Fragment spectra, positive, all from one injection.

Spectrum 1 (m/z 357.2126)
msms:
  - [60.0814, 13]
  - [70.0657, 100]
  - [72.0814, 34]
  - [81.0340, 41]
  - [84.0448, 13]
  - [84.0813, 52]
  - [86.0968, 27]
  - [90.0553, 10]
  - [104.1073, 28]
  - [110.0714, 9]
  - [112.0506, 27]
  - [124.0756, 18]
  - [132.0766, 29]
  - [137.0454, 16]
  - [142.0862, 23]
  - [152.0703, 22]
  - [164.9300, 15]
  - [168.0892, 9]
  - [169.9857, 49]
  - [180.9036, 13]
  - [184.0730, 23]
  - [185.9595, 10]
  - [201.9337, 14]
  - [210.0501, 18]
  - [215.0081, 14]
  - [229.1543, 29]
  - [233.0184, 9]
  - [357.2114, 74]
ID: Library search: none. Formula: undetermined. Fragments with one fitting formula: 112.0506 C4H6N3O+, 110.0714 C5H8N3+, 104.1073 C5H14NO+, 90.0553 C3H8NO2+, 86.0968 C5H12N+, 84.0813 C5H10N+, 84.0448 C4H6NO+, 81.0340 C5H5O+, 72.0814 C4H10N+, 70.0657 C4H8N+, 60.0814 C3H10N+. RT = 25 s

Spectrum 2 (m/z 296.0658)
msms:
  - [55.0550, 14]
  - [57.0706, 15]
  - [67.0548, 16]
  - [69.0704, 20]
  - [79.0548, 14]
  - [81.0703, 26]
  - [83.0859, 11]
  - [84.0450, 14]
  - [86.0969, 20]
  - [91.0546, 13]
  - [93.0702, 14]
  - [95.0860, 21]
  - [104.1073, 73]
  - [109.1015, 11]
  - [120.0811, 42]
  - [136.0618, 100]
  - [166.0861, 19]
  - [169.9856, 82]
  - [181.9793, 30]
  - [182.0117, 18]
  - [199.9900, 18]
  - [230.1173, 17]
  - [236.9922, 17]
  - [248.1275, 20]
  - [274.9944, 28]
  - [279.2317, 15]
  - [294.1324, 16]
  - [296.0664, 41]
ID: Ion formula probably C8H20KNO6P+. Another ion of the same compound would help confirm this. RT = 98 s

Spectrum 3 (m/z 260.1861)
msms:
  - [55.0549, 10, "C4H7+"]
  - [60.0815, 10, "C3H10N+"]
  - [67.0548, 13, "C5H7+"]
  - [69.0705, 14, "C5H9+"]
  - [70.0657, 11, "C4H8N+"]
  - [79.0547, 16, "C6H7+"]
  - [81.0340, 11, "C5H5O+"]
  - [81.0704, 13, "C6H9+"]
  - [83.0496, 16, "C5H7O+"]
  - [84.0812, 18, "C5H10N+"]
  - [85.0288, 100, "C4H5O2+"]
  - [86.0322, 12]
  - [86.0605, 15, "C4H8NO+"]
  - [86.0968, 16, "C5H12N+"]
  - [87.0445, 12, "C4H7O2+"]
  - [91.0546, 14, "C7H7+"]
  - [93.0702, 13, "C7H9+"]
  - [95.0858, 17, "C7H11+"]
  - [120.0810, 12, "C8H10N+"]
  - [122.0272, 13]
  - [139.1116, 47, "C9H15O+"]
  - [196.1326, 11]
  - [198.1489, 18, "C11H20NO2+"]
  - [204.0325, 26]
  - [216.1595, 18, "C11H22NO3+"]
  - [242.1745, 13]
  - [258.1689, 12]
  - [260.1854, 20, "C13H26NO4+ (precursor)"]
ID: Ion formula probably C13H26NO4+. Estimated probability 0.54. RT = 130 s

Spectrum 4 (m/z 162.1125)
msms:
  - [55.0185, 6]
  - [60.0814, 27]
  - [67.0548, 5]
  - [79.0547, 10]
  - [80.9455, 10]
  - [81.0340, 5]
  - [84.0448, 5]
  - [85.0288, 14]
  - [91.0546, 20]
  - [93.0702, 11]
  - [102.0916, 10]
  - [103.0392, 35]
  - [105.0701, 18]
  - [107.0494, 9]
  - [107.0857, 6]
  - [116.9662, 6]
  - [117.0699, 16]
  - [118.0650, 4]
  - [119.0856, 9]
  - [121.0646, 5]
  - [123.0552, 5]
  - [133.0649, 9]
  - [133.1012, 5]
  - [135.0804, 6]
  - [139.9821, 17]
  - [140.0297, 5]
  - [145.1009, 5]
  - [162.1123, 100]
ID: Ion formula probably C7H16NO3+. RT = 145 s

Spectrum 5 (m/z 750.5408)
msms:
  - [55.0549, 6, "C4H7+"]
  - [57.0706, 4, "C4H9+"]
  - [60.0815, 7, "C3H10N+"]
  - [67.0548, 15, "C5H7+"]
  - [69.0705, 6, "C5H9+"]
  - [79.0547, 12, "C6H7+"]
  - [81.0704, 13, "C6H9+"]
  - [86.0968, 32, "C5H12N+"]
  - [87.1001, 5]
  - [91.0546, 14, "C7H7+"]
  - [93.0702, 11, "C7H9+"]
  - [95.0858, 10, "C7H11+"]
  - [98.9845, 4]
  - [105.0701, 8, "C8H9+"]
  - [107.0857, 5, "C8H11+"]
  - [119.0857, 6, "C9H11+"]
  - [124.9998, 20, "C2H6O4P+"]
  - [131.0855, 4]
  - [184.0732, 100, "C5H15NO4P+"]
  - [185.0769, 16]
  - [186.0777, 8]
  - [310.3095, 4]
  - [361.2733, 9, "C23H37O3+"]
  - [364.2604, 9, "C18H39NO4P+"]
  - [385.2729, 7]
  - [386.2765, 8]
  - [387.2885, 16, "C25H39O3+"]
  - [389.3041, 8, "C25H41O3+"]
ID: Ion formula probably C43H77NO7P+. Class: Glycerophospholipids. Estimated probability 0.87. RT = 262 s

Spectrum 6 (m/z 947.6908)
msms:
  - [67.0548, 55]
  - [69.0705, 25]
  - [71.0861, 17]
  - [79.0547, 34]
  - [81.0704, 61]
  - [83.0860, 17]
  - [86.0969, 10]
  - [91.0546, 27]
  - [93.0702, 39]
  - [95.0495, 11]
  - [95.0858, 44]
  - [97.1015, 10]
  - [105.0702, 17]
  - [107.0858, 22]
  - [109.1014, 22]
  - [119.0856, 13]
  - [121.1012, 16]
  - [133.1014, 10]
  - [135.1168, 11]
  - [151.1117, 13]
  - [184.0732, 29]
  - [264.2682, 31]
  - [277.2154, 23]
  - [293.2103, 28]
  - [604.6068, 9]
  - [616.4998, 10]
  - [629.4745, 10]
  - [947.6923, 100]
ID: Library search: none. Formula: undetermined. Fragments with one fitting formula: 135.1168 C10H15+, 133.1014 C10H13+, 121.1012 C9H13+, 119.0856 C9H11+, 109.1014 C8H13+, 107.0858 C8H11+, 105.0702 C8H9+, 97.1015 C7H13+, 95.0858 C7H11+, 95.0495 C6H7O+, 93.0702 C7H9+, 91.0546 C7H7+, 86.0969 C5H12N+, 83.0860 C6H11+, 81.0704 C6H9+, 79.0547 C6H7+, 71.0861 C5H11+, 69.0705 C5H9+, 67.0548 C5H7+. RT = 272 s

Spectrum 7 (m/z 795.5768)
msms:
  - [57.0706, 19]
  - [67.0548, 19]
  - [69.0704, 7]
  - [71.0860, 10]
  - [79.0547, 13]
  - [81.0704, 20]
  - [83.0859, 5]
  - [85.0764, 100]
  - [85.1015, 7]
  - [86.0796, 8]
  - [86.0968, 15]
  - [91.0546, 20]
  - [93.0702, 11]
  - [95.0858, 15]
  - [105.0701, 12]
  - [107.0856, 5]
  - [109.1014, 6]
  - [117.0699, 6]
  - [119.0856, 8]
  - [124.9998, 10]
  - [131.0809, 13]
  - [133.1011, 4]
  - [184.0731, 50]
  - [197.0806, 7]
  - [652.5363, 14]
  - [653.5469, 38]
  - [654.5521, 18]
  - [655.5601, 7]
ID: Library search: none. Formula: undetermined. Fragments with one fitting formula: 119.0856 C9H11+, 117.0699 C9H9+, 109.1014 C8H13+, 105.0701 C8H9+, 95.0858 C7H11+, 93.0702 C7H9+, 91.0546 C7H7+, 86.0968 C5H12N+, 85.1015 C6H13+, 85.0764 C4H9N2+, 83.0859 C6H11+, 81.0704 C6H9+, 79.0547 C6H7+, 71.0860 C5H11+, 69.0704 C5H9+, 67.0548 C5H7+, 57.0706 C4H9+. RT = 286 s

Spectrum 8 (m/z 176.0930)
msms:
  - [54.0346, 13, "C3H4N+"]
  - [58.0658, 35]
  - [66.0344, 17, "C4H4N+"]
  - [67.0296, 15, "C3H3N2+"]
  - [68.0501, 20, "C4H6N+"]
  - [81.0452, 18, "C4H5N2+"]
  - [82.0530, 25]
  - [83.0607, 18, "C4H7N2+"]
  - [91.0546, 54]
  - [93.0451, 40, "C5H5N2+"]
  - [95.0607, 54, "C5H7N2+"]
  - [107.0607, 27, "C6H7N2+"]
  - [108.0559, 17, "C5H6N3+"]
  - [109.0763, 18, "C6H9N2+"]
  - [110.0716, 21, "C5H8N3+"]
  - [119.0493, 71]
  - [122.0714, 24, "C6H8N3+"]
  - [134.0712, 100, "C7H8N3+"]
  - [135.0665, 63, "C6H7N4+"]
  - [135.0790, 66, "C7H9N3+•"]
  - [136.0745, 42, "C6H8N4+•"]
  - [136.0868, 62, "C7H10N3+"]
  - [137.0821, 18]
  - [137.0945, 16]
  - [148.0868, 40]
  - [149.0819, 24, "C7H9N4+"]
  - [158.0714, 14]
  - [176.0931, 68, "C8H10N5+ (precursor)"]
ID: Ion formula probably C8H10N5+. Estimated probability 0.50. RT = 333 s

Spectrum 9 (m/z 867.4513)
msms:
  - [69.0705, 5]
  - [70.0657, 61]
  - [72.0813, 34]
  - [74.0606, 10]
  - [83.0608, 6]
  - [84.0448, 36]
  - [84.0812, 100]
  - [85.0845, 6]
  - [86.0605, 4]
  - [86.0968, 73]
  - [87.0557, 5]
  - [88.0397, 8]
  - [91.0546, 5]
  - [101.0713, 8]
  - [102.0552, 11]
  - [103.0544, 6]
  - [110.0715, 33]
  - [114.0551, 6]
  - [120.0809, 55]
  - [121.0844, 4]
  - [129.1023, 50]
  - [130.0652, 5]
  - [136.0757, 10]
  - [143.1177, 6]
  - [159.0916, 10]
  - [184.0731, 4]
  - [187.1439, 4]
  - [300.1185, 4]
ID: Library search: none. Formula: undetermined. Fragments with one fitting formula: 159.0916 C10H11N2+, 120.0809 C8H10N+, 114.0551 C5H8NO2+, 110.0715 C5H8N3+, 103.0544 C8H7+, 102.0552 C4H8NO2+, 101.0713 C4H9N2O+, 91.0546 C7H7+, 88.0397 C3H6NO2+, 86.0968 C5H12N+, 84.0812 C5H10N+, 84.0448 C4H6NO+, 83.0608 C4H7N2+, 74.0606 C3H8NO+, 72.0813 C4H10N+, 70.0657 C4H8N+, 69.0705 C5H9+. RT = 357 s

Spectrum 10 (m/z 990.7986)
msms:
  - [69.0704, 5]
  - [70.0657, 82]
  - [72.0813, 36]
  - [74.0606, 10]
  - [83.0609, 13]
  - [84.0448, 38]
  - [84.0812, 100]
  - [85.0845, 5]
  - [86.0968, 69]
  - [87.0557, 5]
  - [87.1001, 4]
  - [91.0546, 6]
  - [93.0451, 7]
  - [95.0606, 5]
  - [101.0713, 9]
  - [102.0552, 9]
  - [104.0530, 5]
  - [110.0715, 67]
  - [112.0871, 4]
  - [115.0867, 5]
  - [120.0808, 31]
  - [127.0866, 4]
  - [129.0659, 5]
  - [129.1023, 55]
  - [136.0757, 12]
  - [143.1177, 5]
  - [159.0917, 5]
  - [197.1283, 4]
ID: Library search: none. Formula: undetermined. Fragments with one fitting formula: 159.0917 C10H11N2+, 129.0659 C5H9N2O2+, 120.0808 C8H10N+, 110.0715 C5H8N3+, 102.0552 C4H8NO2+, 101.0713 C4H9N2O+, 93.0451 C5H5N2+, 91.0546 C7H7+, 86.0968 C5H12N+, 84.0812 C5H10N+, 84.0448 C4H6NO+, 83.0609 C4H7N2+, 74.0606 C3H8NO+, 72.0813 C4H10N+, 70.0657 C4H8N+, 69.0704 C5H9+. RT = 357 s

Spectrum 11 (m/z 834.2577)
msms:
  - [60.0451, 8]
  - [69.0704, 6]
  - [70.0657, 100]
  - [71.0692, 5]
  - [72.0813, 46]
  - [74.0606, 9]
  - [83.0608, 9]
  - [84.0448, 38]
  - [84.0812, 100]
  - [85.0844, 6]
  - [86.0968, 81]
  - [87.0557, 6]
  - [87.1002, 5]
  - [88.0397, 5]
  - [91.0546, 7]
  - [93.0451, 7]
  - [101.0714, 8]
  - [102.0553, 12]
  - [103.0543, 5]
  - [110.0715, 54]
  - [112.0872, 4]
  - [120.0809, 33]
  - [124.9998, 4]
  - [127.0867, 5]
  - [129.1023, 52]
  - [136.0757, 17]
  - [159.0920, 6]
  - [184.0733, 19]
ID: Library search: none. Formula: undetermined. Fragments with one fitting formula: 159.0920 C10H11N2+, 120.0809 C8H10N+, 110.0715 C5H8N3+, 103.0543 C8H7+, 102.0553 C4H8NO2+, 101.0714 C4H9N2O+, 93.0451 C5H5N2+, 91.0546 C7H7+, 87.0557 C3H7N2O+, 86.0968 C5H12N+, 84.0812 C5H10N+, 84.0448 C4H6NO+, 83.0608 C4H7N2+, 74.0606 C3H8NO+, 72.0813 C4H10N+, 70.0657 C4H8N+, 69.0704 C5H9+, 60.0451 C2H6NO+. RT = 358 s

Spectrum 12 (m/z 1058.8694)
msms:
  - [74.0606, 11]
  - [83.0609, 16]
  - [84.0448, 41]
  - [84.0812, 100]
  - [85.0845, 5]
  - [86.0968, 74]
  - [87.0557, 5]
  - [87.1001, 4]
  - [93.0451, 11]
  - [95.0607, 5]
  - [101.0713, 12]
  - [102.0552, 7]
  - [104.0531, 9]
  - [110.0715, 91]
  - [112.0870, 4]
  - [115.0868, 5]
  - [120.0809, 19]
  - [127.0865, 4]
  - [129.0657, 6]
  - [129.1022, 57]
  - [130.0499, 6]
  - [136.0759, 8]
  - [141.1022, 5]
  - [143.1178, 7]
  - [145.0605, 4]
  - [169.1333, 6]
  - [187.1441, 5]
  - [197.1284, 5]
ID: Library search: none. Formula: undetermined. Fragments with one fitting formula: 136.0759 C8H10NO+, 130.0499 C5H8NO3+, 129.0657 C5H9N2O2+, 120.0809 C8H10N+, 115.0868 C5H11N2O+, 110.0715 C5H8N3+, 102.0552 C4H8NO2+, 101.0713 C4H9N2O+, 95.0607 C5H7N2+, 93.0451 C5H5N2+, 86.0968 C5H12N+, 84.0812 C5H10N+, 84.0448 C4H6NO+, 83.0609 C4H7N2+, 74.0606 C3H8NO+. RT = 361 s

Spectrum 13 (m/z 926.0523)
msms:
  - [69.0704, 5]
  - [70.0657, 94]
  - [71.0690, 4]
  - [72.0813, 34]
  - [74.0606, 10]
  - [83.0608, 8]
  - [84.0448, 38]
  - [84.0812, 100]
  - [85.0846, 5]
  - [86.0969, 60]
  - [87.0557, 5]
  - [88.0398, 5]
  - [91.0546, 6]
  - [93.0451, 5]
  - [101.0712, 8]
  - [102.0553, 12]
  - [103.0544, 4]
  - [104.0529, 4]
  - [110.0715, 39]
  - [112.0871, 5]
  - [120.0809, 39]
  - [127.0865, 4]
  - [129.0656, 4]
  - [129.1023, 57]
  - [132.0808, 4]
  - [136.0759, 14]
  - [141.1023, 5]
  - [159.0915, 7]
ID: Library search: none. Formula: undetermined. Fragments with one fitting formula: 159.0915 C10H11N2+, 136.0759 C8H10NO+, 120.0809 C8H10N+, 112.0871 C5H10N3+, 110.0715 C5H8N3+, 102.0553 C4H8NO2+, 101.0712 C4H9N2O+, 93.0451 C5H5N2+, 91.0546 C7H7+, 87.0557 C3H7N2O+, 86.0969 C5H12N+, 84.0812 C5H10N+, 84.0448 C4H6NO+, 83.0608 C4H7N2+, 74.0606 C3H8NO+, 72.0813 C4H10N+, 70.0657 C4H8N+, 69.0704 C5H9+. RT = 364 s

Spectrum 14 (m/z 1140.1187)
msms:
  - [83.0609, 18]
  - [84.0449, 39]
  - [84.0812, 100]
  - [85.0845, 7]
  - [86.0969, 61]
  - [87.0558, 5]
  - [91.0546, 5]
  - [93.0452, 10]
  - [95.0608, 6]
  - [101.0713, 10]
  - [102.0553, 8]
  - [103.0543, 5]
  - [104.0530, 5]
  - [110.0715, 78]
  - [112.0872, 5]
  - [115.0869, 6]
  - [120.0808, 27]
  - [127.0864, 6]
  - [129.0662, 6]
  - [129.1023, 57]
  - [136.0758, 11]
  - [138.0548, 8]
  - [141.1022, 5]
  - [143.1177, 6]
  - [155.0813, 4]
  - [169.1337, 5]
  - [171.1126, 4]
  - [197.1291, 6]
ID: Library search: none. Formula: undetermined. Fragments with one fitting formula: 129.0662 C5H9N2O2+, 120.0808 C8H10N+, 115.0869 C5H11N2O+, 112.0872 C5H10N3+, 110.0715 C5H8N3+, 102.0553 C4H8NO2+, 101.0713 C4H9N2O+, 95.0608 C5H7N2+, 93.0452 C5H5N2+, 91.0546 C7H7+, 86.0969 C5H12N+, 84.0812 C5H10N+, 84.0449 C4H6NO+, 83.0609 C4H7N2+. RT = 365 s

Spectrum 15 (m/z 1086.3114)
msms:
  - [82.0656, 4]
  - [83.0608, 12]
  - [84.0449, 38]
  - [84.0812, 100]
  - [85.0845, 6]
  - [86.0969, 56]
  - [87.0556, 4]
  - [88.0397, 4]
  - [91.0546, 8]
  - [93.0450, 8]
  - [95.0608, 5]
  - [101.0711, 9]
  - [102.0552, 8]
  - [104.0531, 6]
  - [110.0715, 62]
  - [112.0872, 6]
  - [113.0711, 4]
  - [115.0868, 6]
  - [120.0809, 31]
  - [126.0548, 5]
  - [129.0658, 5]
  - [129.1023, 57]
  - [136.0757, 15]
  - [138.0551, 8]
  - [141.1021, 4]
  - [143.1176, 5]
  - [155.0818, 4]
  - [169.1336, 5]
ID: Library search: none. Formula: undetermined. Fragments with one fitting formula: 129.0658 C5H9N2O2+, 120.0809 C8H10N+, 115.0868 C5H11N2O+, 112.0872 C5H10N3+, 110.0715 C5H8N3+, 102.0552 C4H8NO2+, 101.0711 C4H9N2O+, 93.0450 C5H5N2+, 91.0546 C7H7+, 86.0969 C5H12N+, 84.0812 C5H10N+, 84.0449 C4H6NO+, 83.0608 C4H7N2+. RT = 365 s

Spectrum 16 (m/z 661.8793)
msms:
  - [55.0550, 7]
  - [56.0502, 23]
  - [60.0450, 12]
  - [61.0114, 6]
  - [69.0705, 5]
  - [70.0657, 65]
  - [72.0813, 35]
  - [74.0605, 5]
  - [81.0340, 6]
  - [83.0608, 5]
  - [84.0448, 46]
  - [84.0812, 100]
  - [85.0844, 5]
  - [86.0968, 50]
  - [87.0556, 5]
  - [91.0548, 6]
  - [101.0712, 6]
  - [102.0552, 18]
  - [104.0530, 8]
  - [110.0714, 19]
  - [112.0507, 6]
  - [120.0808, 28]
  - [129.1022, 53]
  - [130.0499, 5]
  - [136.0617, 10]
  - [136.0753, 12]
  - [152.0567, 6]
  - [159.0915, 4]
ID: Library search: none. Formula: undetermined. Fragments with one fitting formula: 120.0808 C8H10N+, 112.0507 C4H6N3O+, 110.0714 C5H8N3+, 102.0552 C4H8NO2+, 101.0712 C4H9N2O+, 91.0548 C7H7+, 86.0968 C5H12N+, 84.0812 C5H10N+, 84.0448 C4H6NO+, 81.0340 C5H5O+, 74.0605 C3H8NO+, 72.0813 C4H10N+, 70.0657 C4H8N+, 60.0450 C2H6NO+, 56.0502 C3H6N+, 55.0550 C4H7+. RT = 366 s

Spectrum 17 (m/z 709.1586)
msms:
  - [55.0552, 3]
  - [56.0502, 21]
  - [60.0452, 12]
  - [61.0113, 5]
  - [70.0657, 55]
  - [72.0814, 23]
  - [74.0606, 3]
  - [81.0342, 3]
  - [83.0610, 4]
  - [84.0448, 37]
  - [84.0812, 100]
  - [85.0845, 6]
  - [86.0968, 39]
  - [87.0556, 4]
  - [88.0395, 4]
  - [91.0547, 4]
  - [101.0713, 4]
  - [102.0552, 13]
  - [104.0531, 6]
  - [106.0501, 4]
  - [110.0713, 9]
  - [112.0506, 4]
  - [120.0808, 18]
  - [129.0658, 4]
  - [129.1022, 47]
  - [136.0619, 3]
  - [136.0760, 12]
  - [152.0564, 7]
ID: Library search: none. Formula: undetermined. Fragments with one fitting formula: 136.0760 C8H10NO+, 120.0808 C8H10N+, 110.0713 C5H8N3+, 102.0552 C4H8NO2+, 86.0968 C5H12N+, 84.0812 C5H10N+, 84.0448 C4H6NO+, 72.0814 C4H10N+, 70.0657 C4H8N+, 60.0452 C2H6NO+, 56.0502 C3H6N+. RT = 369 s

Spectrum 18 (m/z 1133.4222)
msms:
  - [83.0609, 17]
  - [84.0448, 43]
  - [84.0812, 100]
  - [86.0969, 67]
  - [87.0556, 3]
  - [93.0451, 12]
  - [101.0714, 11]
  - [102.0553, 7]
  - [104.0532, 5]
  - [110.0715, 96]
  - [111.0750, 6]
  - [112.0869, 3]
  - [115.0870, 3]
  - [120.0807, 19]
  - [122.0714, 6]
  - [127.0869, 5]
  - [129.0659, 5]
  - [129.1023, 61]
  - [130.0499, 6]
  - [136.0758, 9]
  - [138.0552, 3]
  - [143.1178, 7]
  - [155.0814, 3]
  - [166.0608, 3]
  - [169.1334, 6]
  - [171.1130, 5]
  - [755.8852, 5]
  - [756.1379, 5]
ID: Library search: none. Formula: undetermined. Fragments with one fitting formula: 130.0499 C5H8NO3+, 129.0659 C5H9N2O2+, 127.0869 C6H11N2O+, 122.0714 C6H8N3+, 120.0807 C8H10N+, 110.0715 C5H8N3+, 102.0553 C4H8NO2+, 101.0714 C4H9N2O+, 93.0451 C5H5N2+, 86.0969 C5H12N+, 84.0812 C5H10N+, 84.0448 C4H6NO+, 83.0609 C4H7N2+. RT = 370 s

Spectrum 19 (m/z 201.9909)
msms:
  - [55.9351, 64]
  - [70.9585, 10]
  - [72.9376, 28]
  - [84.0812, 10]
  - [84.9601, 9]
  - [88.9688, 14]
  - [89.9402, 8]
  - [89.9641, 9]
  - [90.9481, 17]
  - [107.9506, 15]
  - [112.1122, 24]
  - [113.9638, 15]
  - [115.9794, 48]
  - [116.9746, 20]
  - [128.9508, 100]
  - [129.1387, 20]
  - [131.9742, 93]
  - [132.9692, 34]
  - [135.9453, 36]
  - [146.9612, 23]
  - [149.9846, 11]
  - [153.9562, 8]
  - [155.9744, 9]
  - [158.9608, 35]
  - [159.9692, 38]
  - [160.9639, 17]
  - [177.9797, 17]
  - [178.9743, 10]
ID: Likely inorganic or metal-containing ion. Estimated probability 0.80. RT = 378 s

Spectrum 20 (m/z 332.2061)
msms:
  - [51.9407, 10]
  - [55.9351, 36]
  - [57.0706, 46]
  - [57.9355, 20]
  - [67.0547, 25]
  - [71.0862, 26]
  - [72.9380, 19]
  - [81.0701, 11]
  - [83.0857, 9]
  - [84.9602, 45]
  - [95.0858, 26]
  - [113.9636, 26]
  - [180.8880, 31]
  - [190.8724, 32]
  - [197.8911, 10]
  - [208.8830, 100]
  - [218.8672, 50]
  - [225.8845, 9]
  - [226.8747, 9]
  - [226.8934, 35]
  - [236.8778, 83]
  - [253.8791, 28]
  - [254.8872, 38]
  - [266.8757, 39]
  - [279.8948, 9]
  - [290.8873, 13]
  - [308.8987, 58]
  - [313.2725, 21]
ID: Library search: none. Formula: undetermined. Fragments with one fitting formula: 95.0858 C7H11+, 83.0857 C6H11+, 81.0701 C6H9+, 71.0862 C5H11+, 67.0547 C5H7+, 57.0706 C4H9+. RT = 407 s

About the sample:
Source: Mus musculus
Acquired on: Q Exactive
Extract: methanol-water (1:1)
Treatment: carnitine
Method: C8 column, positive mode, Q Exactive
Latitude and longitude as deposited: 35.19 N, 97.44 W
Material: heart slices
Title: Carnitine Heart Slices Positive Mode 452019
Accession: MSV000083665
